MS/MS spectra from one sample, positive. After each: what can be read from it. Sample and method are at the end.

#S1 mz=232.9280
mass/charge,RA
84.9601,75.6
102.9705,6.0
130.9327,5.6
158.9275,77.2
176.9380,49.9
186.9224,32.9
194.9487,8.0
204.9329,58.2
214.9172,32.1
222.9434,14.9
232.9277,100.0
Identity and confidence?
Reads as inorganic or metal-containing ion. Estimated probability 0.80. RT 0.6 min.

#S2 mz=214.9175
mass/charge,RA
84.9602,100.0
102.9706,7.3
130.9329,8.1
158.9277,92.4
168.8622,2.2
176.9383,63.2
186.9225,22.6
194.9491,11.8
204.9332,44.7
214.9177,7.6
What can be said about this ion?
Reads as inorganic or metal-containing ion. Estimated probability 0.80. RT 0.6 min.

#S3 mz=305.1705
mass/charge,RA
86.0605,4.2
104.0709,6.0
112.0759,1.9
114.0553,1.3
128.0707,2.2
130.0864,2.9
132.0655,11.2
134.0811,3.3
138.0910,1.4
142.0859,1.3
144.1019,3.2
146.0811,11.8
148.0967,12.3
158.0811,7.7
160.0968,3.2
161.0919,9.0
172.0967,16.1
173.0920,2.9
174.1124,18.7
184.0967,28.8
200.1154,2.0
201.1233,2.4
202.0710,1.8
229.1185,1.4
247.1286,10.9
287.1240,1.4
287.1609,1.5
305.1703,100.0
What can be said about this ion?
Tentative composition C13H25N2O6+. Estimated probability 0.81. RT 0.6 min.
Peak assignments: 86.0605 C4H8NO+; 104.0709 C4H10NO2+; 112.0759 C6H10NO+; 114.0553 C5H8NO2+; 128.0707 C6H10NO2+; 130.0864 C6H12NO2+; 132.0655 C5H10NO3+; 134.0811 C5H12NO3+; 138.0910 C8H12NO+; 142.0859 C7H12NO2+; 144.1019 C7H14NO2+; 146.0811 C6H12NO3+; 148.0967 C6H14NO3+; 158.0811 C7H12NO3+; 160.0968 C7H14NO3+; 161.0919 C6H13N2O3+; 172.0967 C8H14NO3+; 173.0920 C7H13N2O3+; 174.1124 C8H16NO3+; 184.0967 C9H14NO3+; 201.1233 C9H17N2O3+; 202.0710 C8H12NO5+; 229.1185 C10H17N2O4+ (C3H8O2 lost); 247.1286 C10H19N2O5+ (C3H6O lost); 287.1609 C13H23N2O5+ (H2O lost); 305.1703 precursor

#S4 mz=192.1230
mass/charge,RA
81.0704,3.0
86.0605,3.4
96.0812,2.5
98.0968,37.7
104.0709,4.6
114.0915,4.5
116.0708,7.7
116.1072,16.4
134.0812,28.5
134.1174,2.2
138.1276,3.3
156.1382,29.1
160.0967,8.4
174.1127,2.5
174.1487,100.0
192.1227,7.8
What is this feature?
Tentative composition C8H18NO4+. This scan alone may not settle the call. RT 0.7 min.

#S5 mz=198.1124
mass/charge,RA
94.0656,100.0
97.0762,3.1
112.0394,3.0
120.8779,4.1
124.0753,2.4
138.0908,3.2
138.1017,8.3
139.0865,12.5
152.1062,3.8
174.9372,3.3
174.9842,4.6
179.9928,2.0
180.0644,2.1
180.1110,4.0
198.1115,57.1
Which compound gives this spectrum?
C10H16NO3+; most likely C10H15NO3 as [M+H]+. No structure assigned. Estimated probability 0.84. RT 0.7 min.
Peak assignments: 94.0656 C6H8N+; 198.1115 precursor

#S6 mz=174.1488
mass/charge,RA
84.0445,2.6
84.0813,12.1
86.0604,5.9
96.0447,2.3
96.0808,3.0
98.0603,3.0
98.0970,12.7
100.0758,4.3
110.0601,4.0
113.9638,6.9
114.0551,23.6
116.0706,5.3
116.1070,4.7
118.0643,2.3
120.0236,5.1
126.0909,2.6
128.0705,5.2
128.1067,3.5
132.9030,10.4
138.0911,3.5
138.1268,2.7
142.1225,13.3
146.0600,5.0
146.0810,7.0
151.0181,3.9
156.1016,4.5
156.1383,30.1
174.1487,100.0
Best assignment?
C9H20NO2+; most likely C9H19NO2 as [M+H]+. No structure assigned. Estimated probability 0.79. RT 0.7 min.
Peak assignments: 84.0445 C4H6NO+ (C5H14O lost); 84.0813 C5H10N+ (C4H10O2 lost); 86.0604 C4H8NO+ (C5H12O lost); 96.0808 C6H10N+ (C3H10O2 lost); 98.0970 C6H12N+ (C3H8O2 lost); 100.0758 C5H10NO+ (C4H10O lost); 116.0706 C5H10NO2+ (C4H10 lost); 116.1070 C6H14NO+ (C3H6O lost); 126.0909 C7H12NO+ (C2H8O lost); 128.1067 C7H14NO+ (C2H6O lost); 142.1225 C8H16NO+ (CH4O lost); 156.1383 C9H18NO+ (H2O lost); 174.1487 precursor

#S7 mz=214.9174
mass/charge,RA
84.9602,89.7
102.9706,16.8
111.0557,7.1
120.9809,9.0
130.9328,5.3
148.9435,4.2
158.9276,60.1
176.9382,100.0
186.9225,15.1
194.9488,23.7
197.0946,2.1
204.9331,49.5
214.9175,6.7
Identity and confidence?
Reads as inorganic or metal-containing ion. Estimated probability 0.80. RT 0.7 min.

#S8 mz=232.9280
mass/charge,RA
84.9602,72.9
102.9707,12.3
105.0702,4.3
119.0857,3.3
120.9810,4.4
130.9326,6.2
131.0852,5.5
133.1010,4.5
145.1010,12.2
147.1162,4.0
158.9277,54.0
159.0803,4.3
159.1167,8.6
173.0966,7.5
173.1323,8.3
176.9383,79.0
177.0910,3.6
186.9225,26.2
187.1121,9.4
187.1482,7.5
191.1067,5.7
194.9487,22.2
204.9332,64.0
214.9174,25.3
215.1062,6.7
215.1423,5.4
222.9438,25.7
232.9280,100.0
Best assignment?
Reads as inorganic or metal-containing ion. Estimated probability 0.80. RT 0.7 min.

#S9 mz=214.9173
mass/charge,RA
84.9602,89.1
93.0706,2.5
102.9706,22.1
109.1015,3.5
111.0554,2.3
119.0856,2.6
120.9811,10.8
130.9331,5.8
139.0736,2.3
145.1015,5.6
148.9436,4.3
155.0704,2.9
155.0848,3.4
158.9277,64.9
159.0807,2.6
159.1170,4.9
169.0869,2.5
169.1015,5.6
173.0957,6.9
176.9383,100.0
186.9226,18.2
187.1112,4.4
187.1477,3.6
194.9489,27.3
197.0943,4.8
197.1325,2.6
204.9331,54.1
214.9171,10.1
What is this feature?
Reads as inorganic or metal-containing ion. Estimated probability 0.80. RT 0.8 min.

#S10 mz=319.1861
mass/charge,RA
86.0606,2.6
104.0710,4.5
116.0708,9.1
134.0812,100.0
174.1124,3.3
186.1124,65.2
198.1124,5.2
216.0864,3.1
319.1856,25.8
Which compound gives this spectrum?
Tentative composition C14H27N2O6+. Estimated probability 0.70. RT 0.8 min.
Peak assignments: 104.0710 C4H10NO2+; 116.0708 C5H10NO2+; 134.0812 C5H12NO3+; 186.1124 C9H16NO3+; 198.1124 C10H16NO3+; 319.1856 precursor

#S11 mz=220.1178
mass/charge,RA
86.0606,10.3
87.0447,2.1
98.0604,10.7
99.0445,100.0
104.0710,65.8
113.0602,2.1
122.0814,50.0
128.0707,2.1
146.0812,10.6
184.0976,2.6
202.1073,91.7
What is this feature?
C9H18NO5+; most likely C9H17NO5 as [M+H]+. No structure assigned. This scan alone may not settle the call. Estimated probability 0.88. RT 0.9 min.
Peak assignments: 86.0606 C4H8NO+; 98.0604 C5H8NO+; 99.0445 C5H7O2+; 104.0710 C4H10NO2+; 122.0814 C4H12NO3+ (C5H6O2 lost); 146.0812 C6H12NO3+ (C3H6O2 lost); 202.1073 C9H16NO4+ (H2O lost)

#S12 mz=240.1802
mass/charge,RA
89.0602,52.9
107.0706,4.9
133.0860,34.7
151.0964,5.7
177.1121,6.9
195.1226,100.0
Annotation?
[M+NH4]+ of C10H22O5, probably 3,6,9,12-Tetraoxatetradecan-1-ol, CCOCCOCCOCCOCCO. Estimated probability 0.73. RT 1.5 min.
Candidates for C10H22O5 [M+NH4]+, with the chance of each: 3,6,9,12-Tetraoxatetradecan-1-ol, CCOCCOCCOCCOCCO, p=73%; other, p=27%
Peak assignments: 89.0602 C4H9O2+; 107.0706 C4H11O3+ (*OCCOCCO); 151.0964 C6H15O4+ (*OCCOCCOCCO); 177.1121 C8H17O4+ (C2H9NO lost); 195.1226 C8H19O5+ (C2H7N lost)

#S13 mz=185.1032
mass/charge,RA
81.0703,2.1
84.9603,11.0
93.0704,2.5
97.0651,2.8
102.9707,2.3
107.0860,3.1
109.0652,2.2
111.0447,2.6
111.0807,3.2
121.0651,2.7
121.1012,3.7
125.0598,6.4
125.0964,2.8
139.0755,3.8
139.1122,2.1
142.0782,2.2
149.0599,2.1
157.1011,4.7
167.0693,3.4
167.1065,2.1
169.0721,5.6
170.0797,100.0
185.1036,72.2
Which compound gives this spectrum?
C7H13N4O2+; most likely C7H12N4O2 as [M+H]+. No structure assigned. Estimated probability 0.85. RT 2.0 min.
Peak assignments: 169.0721 C6H9N4O2+ (CH4 lost); 170.0797 C6H10N4O2+•; 185.1036 precursor

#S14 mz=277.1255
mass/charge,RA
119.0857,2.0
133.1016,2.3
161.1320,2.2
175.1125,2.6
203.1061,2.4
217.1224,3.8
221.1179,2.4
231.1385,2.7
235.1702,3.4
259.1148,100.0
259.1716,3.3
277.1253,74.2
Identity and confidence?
Tentative composition C16H21O2S+. Estimated probability 0.51. RT 2.2 min.
Peak assignments: 259.1148 C16H19OS+ (H2O lost); 277.1253 precursor

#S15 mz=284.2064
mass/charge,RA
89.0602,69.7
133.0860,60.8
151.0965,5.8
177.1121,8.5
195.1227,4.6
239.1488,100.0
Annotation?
Tentatively 3,6,9,12,15-Pentaoxaheptadecan-1-ol, CCOCCOCCOCCOCCOCCO (C12H26O6, [M+NH4]+). Likely class: Organooxygen compounds. Estimated probability 0.55. RT 2.4 min.
Candidates for C12H26O6 [M+NH4]+, with the chance of each: 3,6,9,12,15-Pentaoxaheptadecan-1-ol, CCOCCOCCOCCOCCOCCO, p=55%; other, p=45%
Peak assignments: 89.0602 C4H9O2+; 151.0965 C6H15O4+; 195.1227 C8H19O5+ (C4H11NO lost); 239.1488 C10H23O6+ (C2H7N lost)

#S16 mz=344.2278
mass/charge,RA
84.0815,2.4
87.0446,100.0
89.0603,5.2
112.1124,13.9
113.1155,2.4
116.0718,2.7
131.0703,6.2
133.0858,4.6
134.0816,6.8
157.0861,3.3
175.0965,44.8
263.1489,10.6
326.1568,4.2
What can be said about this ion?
[M+NH4]+ of C14H30O8; a weak lead is heptaethylene glycol, OCCOCCOCCOCCOCCOCCOCCO or something close to it. Estimated probability 0.66. RT 2.6 min.
Candidates for C14H30O8 [M+NH4]+, with the chance of each: heptaethylene glycol, OCCOCCOCCOCCOCCOCCOCCO, p=33%; other, p=67%
Peak assignments: 87.0446 C4H7O2+; 89.0603 C4H9O2+; 131.0703 C6H11O3+; 175.0965 C8H15O4+; 263.1489 C12H23O6+ (C2H11NO2 lost)

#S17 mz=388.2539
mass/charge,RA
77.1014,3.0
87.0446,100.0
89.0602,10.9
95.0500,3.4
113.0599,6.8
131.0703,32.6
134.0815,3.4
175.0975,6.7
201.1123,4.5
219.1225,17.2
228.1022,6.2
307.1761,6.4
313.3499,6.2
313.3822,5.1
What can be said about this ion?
Tentatively Octaethylene glycol, OCCOCCOCCOCCOCCOCCOCCOCCO (C16H34O9, [M+NH4]+). Likely class: Organooxygen compounds. Estimated probability 0.65. RT 3.0 min.
Candidates for C16H34O9 [M+NH4]+, with the chance of each: Octaethylene glycol, OCCOCCOCCOCCOCCOCCOCCOCCO, p=65%; other, p=35%
Peak assignments: 87.0446 C4H7O2+; 89.0602 C4H9O2+; 113.0599 C6H9O2+; 131.0703 C6H11O3+; 175.0975 C8H15O4+; 201.1123 C10H17O4+; 307.1761 C14H27O7+ (C2H11NO2 lost)

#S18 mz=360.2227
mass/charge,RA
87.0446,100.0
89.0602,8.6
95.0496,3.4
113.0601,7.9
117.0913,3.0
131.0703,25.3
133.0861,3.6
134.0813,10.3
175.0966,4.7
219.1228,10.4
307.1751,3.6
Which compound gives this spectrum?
Tentative composition C14H34NO9+. This ion alone may not settle the call. Estimated probability 0.78. RT 3.1 min.
Peak assignments: 87.0446 C4H7O2+; 89.0602 C4H9O2+; 113.0601 C6H9O2+; 131.0703 C6H11O3+; 134.0813 C5H12NO3+; 175.0966 C8H15O4+

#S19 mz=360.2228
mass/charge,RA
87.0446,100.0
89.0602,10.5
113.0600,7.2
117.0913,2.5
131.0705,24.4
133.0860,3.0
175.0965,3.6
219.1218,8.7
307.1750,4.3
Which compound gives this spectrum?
Tentative composition C14H34NO9+. This ion alone may not settle the call. Estimated probability 0.64. RT 3.2 min.
Peak assignments: 87.0446 C4H7O2+; 89.0602 C4H9O2+; 113.0600 C6H9O2+; 131.0705 C6H11O3+; 307.1750 C14H27O7+ (2 H2O + NH3 lost)

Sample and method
Source given for the study: environmental samples
Mass spectrometer: Q Exactive
Preparation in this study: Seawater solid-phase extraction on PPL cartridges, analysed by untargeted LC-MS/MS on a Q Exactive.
Extract: PPL solid-phase extraction
Material: coastal sea water DOM
Data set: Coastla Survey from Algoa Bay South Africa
